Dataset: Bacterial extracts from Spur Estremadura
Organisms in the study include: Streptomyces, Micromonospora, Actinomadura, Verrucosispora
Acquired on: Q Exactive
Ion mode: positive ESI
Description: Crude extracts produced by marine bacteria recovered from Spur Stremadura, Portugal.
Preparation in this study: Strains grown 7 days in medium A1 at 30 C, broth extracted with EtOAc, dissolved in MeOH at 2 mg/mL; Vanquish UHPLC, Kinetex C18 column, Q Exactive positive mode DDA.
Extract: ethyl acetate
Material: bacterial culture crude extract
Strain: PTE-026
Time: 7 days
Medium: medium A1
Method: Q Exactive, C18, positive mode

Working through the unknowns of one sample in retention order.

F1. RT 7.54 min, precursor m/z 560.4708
515.4271(6.2); 388.3207(5.8); 329.2142(17.4); 283.2620(7.0) = C18H35O2+; 161.0262(7.5) = C6H9O3S+; 143.0161(100.0) = C6H7O2S+; 132.1012(6.3); 115.0215(20.6) = C5H7OS+; 89.0061(17.8) = C3H5OS+
Result: [M+NH4]+ of C32H62O4S; a weak lead is dodecyl 3-(3-oxo-3-tetradecoxypropyl)sulfanylpropanoate, CCCCCCCCCCCCCCOC(=O)CCSCCC(=O)OCCCCCCCCCCCC or something close to it. (p = 0.67).
Ranked candidates for C32H62O4S [M+NH4]+: dodecyl 3-(3-oxo-3-tetradecoxypropyl)sulfanylpropanoate, CCCCCCCCCCCCCCOC(=O)CCSCCC(=O)OCCCCCCCCCCCC (0.67) | not listed (0.33)

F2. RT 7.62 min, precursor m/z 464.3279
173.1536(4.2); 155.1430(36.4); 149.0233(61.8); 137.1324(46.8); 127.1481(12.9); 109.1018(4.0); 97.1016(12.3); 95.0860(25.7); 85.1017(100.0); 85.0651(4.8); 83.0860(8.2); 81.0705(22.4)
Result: By mass alone: 127.1481 C9H19+, 97.1016 C7H13+, 85.1017 C6H13+, 83.0860 C6H11+. Candidate ion formulas, none certain: C29H42N3O2+ 0.14. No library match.

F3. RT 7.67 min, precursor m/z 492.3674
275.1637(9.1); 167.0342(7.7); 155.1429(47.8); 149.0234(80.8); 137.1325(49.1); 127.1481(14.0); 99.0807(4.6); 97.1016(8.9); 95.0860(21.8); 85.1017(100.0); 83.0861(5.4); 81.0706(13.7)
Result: By mass alone: 127.1481 C9H19+, 97.1016 C7H13+, 85.1017 C6H13+, 83.0861 C6H11+. Formula: undetermined. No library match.

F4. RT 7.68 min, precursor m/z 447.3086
384.3292(8.0); 167.0340(5.5) = C8H7O4+; 155.1429(28.8) = C10H19O+; 149.0233(100.0) = C8H5O3+; 137.1325(50.4) = C10H17+; 127.1483(7.4) = C9H19+; 99.0808(4.7) = C6H11O+; 97.1015(15.9) = C7H13+; 95.0860(36.6) = C7H11+; 85.1017(77.3) = C6H13+; 85.0654(4.6) = C5H9O+; 83.0861(6.2) = C6H11+; 81.0705(21.2) = C6H9+
Result: C27H43O5+; most likely C27H42O5 as [M+H]+. No structure assigned. (p = 0.73)

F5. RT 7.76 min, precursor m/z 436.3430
167.0339(17.0) = C8H7O4+; 149.0233(100.0) = C8H5O3+; 133.0860(4.4); 89.0604(10.7); 85.1016(11.9) = C6H13+
Result: C26H46NO4+; most likely C26H42O4 as [M+NH4]+. No structure assigned. (p = 0.80).
Ranked candidates for C26H42O4 [M+NH4]+: Dinonyl phthalate, CCCCCCCCCOC(=O)c1ccccc1C(=O)OCCCCCCCCC (0.10) | dinonan-2-yl benzene-1,3-dicarboxylate, CCCCCCCC(C)OC(=O)c1cccc(C(=O)OC(C)CCCCCCC)c1 (0.03) | Di(2,6-dimethyl-4-heptyl) phthalate, CC(C)CC(CC(C)C)OC(=O)c1ccccc1C(=O)OC(CC(C)C)CC(C)C (0.03) | not listed (0.84)

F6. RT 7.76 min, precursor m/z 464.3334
155.1430(13.9) = C10H19O+; 149.0233(100.0) = C8H5O3+; 137.1324(18.7) = C10H17+; 127.1481(4.6) = C9H19+; 97.1017(5.3) = C7H13+; 95.0859(12.8) = C7H11+; 85.1017(29.5) = C6H13+; 81.0704(8.4) = C6H9+
Result: Ion formula probably C27H46NO5+. Another ion of the same compound would help confirm this. (p = 0.57)

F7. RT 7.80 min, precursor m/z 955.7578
955.7576(100.0) = precursor; 657.5023(37.7); 416.0235(4.4); 321.2408(10.2); 317.1451(3.9); 304.6878(8.1); 277.8110(4.5); 149.0250(5.4) = C8H5O3+; 83.0864(6.6) = C6H11+; 81.0703(5.9) = C6H9+
Result: Ion formula probably C57H104NaO9+.

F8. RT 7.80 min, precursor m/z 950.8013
879.7430(72.2) = C57H99O6+; 617.5110(17.9) = C39H69O5+; 599.5045(100.0); 337.2737(23.7) = C21H37O3+; 161.1328(13.9) = C12H17+; 135.1168(19.3) = C10H15+; 133.1013(20.2) = C10H13+; 123.1166(15.5) = C9H15+; 121.1012(23.8) = C9H13+; 119.0857(12.8) = C9H11+; 109.1015(29.2) = C8H13+; 107.0856(18.5) = C8H11+; 95.0860(68.1) = C7H11+; 93.0702(25.3) = C7H9+; 91.0546(14.6) = C7H7+; 83.0861(23.2) = C6H11+; 81.0704(63.6) = C6H9+; 79.0547(16.5) = C6H7+
Result: Ion formula probably C57H108NO9+. (p = 0.75)

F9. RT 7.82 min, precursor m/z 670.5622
617.5137(78.1) = C39H69O5+; 599.5034(95.3) = C39H67O4+; 339.2886(17.9) = C21H39O3+; 337.2737(100.0) = C21H37O3+; 263.2350(13.1) = C18H31O+; 245.2258(13.7) = C18H29+; 161.1325(13.3) = C12H17+; 135.1169(17.7) = C10H15+; 123.1170(13.8) = C9H15+; 121.1012(16.9) = C9H13+; 119.0854(14.5) = C9H11+; 109.1015(27.1) = C8H13+; 107.0858(18.9) = C8H11+; 97.1012(14.7) = C7H13+; 95.0860(63.9) = C7H11+; 93.0703(20.2) = C7H9+; 83.0860(22.5) = C6H11+; 81.0704(57.2) = C6H9+
Result: C39H76NO7+; most likely C39H72O7 as [M+NH4]+. No structure assigned. (p = 0.96)

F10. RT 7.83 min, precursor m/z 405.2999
328.0133(7.7); 304.6796(8.0); 283.7016(4.0); 200.9521(7.3); 167.0337(7.3) = C8H7O4+; 149.0233(100.0) = C8H5O3+; 90.9769(5.2); 85.1017(33.7) = C6H13+; 82.9454(8.3); 80.9482(7.6)
Result: [M+H]+ of C25H40O4; a weak lead is 2-O-(6-methylheptyl) 1-O-nonyl benzene-1,2-dicarboxylate, CCCCCCCCCOC(=O)c1ccccc1C(=O)OCCCCCC(C)C or something close to it. (p = 0.52)

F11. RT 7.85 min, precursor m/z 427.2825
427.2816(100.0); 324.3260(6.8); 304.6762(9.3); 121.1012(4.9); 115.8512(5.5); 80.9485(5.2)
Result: Ion formula C25H40NaO4+; adduct and structure open. Another ion of the same compound would help confirm this.

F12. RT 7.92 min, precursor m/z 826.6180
405.3000(12.1) = C25H41O4+; 304.6770(4.7); 279.1589(10.4) = C16H23O4+; 261.1479(5.7) = C16H21O3+; 167.0338(6.3) = C8H7O4+; 149.0233(100.0) = C8H5O3+; 127.1483(10.5) = C9H19+; 113.1327(16.2) = C8H17+; 100.0760(4.5) = C5H10NO+; 85.1017(47.0) = C6H13+
Result: C50H84NO8+; most likely C25H40O4 as [2M+NH4]+. No structure assigned. Another ion of the same compound would help confirm this. (p = 0.79)

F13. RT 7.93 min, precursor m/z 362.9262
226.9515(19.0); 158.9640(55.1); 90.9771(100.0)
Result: Likely salt cluster ion: C5H5O10Na6+. (p = 0.94)

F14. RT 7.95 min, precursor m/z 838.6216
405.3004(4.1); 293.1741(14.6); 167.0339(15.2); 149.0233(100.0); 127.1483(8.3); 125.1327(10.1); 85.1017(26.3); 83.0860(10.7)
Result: By mass alone: 127.1483 C9H19+, 125.1327 C9H17+, 85.1017 C6H13+, 83.0860 C6H11+. Formula: undetermined. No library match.

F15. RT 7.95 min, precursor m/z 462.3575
394.4021(4.8); 293.1749(9.0) = C17H25O4+; 200.9525(6.9); 167.0339(15.9) = C8H7O4+; 158.9642(4.0); 149.0233(100.0) = C8H5O3+; 125.1325(12.0) = C9H17+; 90.9770(6.9); 85.1017(15.6) = C6H13+; 83.0861(11.8) = C6H11+
Result: C28H48NO4+; most likely C28H44O4 as [M+NH4]+. No structure assigned. (p = 0.77)

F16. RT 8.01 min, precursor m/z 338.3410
338.3415(100.0) = precursor; 321.3143(39.6) = C22H41O+; 303.3044(34.0) = C22H39+; 149.1322(17.6) = C11H17+; 135.1165(24.0) = C10H15+; 121.1013(23.3) = C9H13+; 114.0915(18.6) = C6H12NO+; 111.1171(29.4) = C8H15+; 111.0808(14.9) = C7H11O+; 109.1013(28.1) = C8H13+; 107.0858(13.4) = C8H11+; 100.0761(17.8) = C5H10NO+; 97.1016(49.5) = C7H13+; 97.0652(12.2) = C6H9O+; 95.0859(40.5) = C7H11+; 85.1018(16.3) = C6H13+; 83.0860(49.0) = C6H11+; 81.0704(32.6) = C6H9+
Result: C22H44NO+; most likely C22H43NO as [M+H]+. No structure assigned. (p = 0.98)

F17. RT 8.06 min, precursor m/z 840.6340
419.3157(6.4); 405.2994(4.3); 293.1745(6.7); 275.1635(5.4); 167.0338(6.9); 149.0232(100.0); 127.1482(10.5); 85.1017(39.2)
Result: By mass alone: 127.1482 C9H19+, 85.1017 C6H13+. Formula: undetermined. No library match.

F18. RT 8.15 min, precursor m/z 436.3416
293.1741(4.4) = C17H25O4+; 167.0336(10.5) = C8H7O4+; 149.0231(100.0) = C8H5O3+; 127.1481(7.3) = C9H19+; 85.1016(61.8) = C6H13+
Result: Likely Diisononyl phthalate, CC(C)CCCCCCOC(=O)c1ccccc1C(=O)OCCCCCCC(C)C or a close isomer (C26H42O4, [M+NH4]+). (p = 0.75).
Ranked candidates for C26H42O4 [M+NH4]+: Diisononyl phthalate, CC(C)CCCCCCOC(=O)c1ccccc1C(=O)OCCCCCCC(C)C (0.75) | Bis(3,5,5-trimethylhexyl) phthalate, CC(CCOC(=O)c1ccccc1C(=O)OCCC(C)CC(C)(C)C)CC(C)(C)C (0.05) | not listed (0.20)

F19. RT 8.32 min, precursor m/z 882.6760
419.3153(17.6) = C26H43O4+; 293.1744(15.4) = C17H25O4+; 275.1636(11.1) = C17H23O3+; 167.0338(9.7) = C8H7O4+; 149.0233(100.0) = C8H5O3+; 127.1482(19.9) = C9H19+; 85.1017(60.5) = C6H13+
Result: Ion formula probably C54H92NO8+. Another ion of the same compound would help confirm this. (p = 0.60)

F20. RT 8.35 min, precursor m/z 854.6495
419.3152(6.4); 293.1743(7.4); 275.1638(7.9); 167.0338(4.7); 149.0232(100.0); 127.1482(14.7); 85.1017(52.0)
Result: By mass alone: 127.1482 C9H19+, 85.1017 C6H13+. Formula: undetermined. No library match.

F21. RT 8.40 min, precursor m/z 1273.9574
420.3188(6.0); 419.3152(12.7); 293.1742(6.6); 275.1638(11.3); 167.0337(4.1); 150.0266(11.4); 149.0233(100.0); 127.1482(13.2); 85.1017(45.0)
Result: By mass alone: 127.1482 C9H19+, 85.1017 C6H13+. Formula: undetermined. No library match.

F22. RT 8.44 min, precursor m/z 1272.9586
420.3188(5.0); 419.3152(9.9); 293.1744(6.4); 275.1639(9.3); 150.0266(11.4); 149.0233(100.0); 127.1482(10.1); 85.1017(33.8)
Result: By mass alone: 127.1482 C9H19+, 85.1017 C6H13+. Formula: undetermined. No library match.

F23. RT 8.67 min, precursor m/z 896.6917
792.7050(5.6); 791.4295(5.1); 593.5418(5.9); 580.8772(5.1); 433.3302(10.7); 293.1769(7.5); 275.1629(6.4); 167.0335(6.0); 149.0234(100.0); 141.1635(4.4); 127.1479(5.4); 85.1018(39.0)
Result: By mass alone: 127.1479 C9H19+, 85.1018 C6H13+. Formula: undetermined. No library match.

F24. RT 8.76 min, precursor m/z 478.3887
167.0338(12.2) = C8H7O4+; 149.0233(100.0) = C8H5O3+; 127.1481(4.5) = C9H19+; 85.1017(49.9) = C6H13+
Result: C29H52NO4+; most likely C29H48O4 as [M+NH4]+. No structure assigned. Class: Benzene and substituted derivatives. (p = 0.75)

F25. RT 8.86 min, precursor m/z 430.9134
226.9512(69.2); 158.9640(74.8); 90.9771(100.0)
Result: Reads as inorganic or metal-containing ion. (p = 0.80)
